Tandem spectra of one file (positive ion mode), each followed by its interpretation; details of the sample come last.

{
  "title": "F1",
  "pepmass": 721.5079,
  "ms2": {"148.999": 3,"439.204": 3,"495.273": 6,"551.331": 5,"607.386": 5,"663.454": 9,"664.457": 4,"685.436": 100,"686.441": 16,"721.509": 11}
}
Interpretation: Best ion formula, uncertain: C44H70N2O4P+. This ion alone may not settle the call. Some main peaks are unassigned, so the spectrum may be mixed. RT 859 s.

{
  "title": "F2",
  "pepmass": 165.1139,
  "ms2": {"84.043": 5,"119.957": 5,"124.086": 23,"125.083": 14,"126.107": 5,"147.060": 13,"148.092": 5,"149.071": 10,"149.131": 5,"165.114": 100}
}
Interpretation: Composition C8H13N4+; not identified further. A better scan would help confirm this. RT 862 s.

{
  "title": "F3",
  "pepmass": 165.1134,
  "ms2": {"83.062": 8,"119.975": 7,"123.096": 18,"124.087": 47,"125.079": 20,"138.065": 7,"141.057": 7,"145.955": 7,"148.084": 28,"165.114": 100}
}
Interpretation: Composition C8H13N4+; not identified further. A better scan would help confirm this. RT 865 s.

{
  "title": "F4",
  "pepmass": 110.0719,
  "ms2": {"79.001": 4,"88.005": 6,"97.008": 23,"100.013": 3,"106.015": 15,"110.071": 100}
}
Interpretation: Likely formula C5H7N3 ([M+H]+, ion C5H8N3+). RT 861 s.

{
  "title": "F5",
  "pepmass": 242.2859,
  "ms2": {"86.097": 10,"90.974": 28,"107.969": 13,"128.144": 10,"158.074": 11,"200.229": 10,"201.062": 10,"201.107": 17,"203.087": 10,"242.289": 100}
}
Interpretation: Fragments with one fitting formula: 128.144 C8H18N+, 86.097 C5H12N+. No confident formula. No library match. RT 863 s.

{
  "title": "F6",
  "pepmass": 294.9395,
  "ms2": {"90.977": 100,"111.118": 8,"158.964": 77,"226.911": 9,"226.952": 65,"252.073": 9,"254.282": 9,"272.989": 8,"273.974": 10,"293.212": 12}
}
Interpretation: Reads as salt cluster ion (C4O4F6Na3+). RT 865 s.

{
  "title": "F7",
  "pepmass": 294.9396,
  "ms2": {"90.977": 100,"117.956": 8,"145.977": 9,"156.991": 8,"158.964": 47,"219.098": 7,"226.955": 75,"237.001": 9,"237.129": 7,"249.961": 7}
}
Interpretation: Reads as salt cluster ion (C4O4F6Na3+). RT 864 s.

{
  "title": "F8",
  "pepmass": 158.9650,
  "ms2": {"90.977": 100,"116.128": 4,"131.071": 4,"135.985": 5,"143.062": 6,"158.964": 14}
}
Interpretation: Reads as salt cluster ion (C2H2O4Na3+). A better scan would help confirm this. RT 856 s.

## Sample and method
Species: Citrus sinensis
Acquired on: maXis 4G
Preparation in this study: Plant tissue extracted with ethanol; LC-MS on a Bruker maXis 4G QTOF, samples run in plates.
Sample: strain: Hamlin; material: Roots; hlb disease rating: 3; genotype: rootstock: Swingle
Title: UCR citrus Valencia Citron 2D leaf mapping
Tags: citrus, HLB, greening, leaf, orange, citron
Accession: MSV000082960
